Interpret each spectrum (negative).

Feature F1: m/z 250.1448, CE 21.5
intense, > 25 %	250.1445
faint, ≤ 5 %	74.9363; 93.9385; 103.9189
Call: Reads as inorganic or metal-containing ion. This scan alone may not settle the call. Eluted at 412 s.

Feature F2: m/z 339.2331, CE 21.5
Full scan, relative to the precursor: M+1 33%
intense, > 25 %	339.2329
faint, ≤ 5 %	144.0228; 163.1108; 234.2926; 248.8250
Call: Best ion formula, uncertain: C23H31O2-. Eluted at 413 s.

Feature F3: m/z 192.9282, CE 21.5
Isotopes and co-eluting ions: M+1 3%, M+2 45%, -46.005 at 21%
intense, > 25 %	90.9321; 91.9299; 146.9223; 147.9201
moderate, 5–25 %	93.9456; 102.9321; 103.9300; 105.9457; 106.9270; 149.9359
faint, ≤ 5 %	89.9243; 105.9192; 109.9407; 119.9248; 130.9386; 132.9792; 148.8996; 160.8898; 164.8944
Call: Reads as inorganic or metal-containing ion. Eluted at 413 s.

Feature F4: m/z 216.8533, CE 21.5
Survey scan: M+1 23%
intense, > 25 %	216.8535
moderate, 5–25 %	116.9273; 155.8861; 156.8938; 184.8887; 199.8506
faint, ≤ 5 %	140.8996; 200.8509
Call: Reads as inorganic or metal-containing ion. Eluted at 412 s.

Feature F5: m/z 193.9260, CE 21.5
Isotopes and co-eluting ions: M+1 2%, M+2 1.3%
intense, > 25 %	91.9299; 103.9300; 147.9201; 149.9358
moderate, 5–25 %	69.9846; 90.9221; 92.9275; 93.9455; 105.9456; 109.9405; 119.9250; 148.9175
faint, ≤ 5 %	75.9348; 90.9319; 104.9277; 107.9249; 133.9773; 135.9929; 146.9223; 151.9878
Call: Reads as inorganic or metal-containing ion. Eluted at 413 s.

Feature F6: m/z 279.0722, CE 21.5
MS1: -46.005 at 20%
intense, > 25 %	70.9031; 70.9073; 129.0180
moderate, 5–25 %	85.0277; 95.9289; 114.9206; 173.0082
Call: Best ion formula, uncertain: C10H15O9-. This scan alone may not settle the call. Eluted at 412 s.

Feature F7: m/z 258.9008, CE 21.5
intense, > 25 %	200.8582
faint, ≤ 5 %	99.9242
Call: Reads as inorganic or metal-containing ion. This scan alone may not settle the call. Eluted at 413 s.

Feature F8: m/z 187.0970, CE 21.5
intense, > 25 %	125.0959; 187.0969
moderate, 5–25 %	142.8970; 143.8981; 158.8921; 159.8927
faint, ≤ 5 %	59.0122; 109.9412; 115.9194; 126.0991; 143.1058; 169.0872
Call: Reads as inorganic or metal-containing ion. This scan alone may not settle the call. Eluted at 412 s.

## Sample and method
Organism: Solanum lycopersicum
Acquired on: Thermo Q Exactive Plus Orbitrap
Method: C30 reversed phase, negative mode
Extract: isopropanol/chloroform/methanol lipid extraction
Material: roots
Strain: Moneymaker
Treatment: hypoxia (48 h waterlogging)
Run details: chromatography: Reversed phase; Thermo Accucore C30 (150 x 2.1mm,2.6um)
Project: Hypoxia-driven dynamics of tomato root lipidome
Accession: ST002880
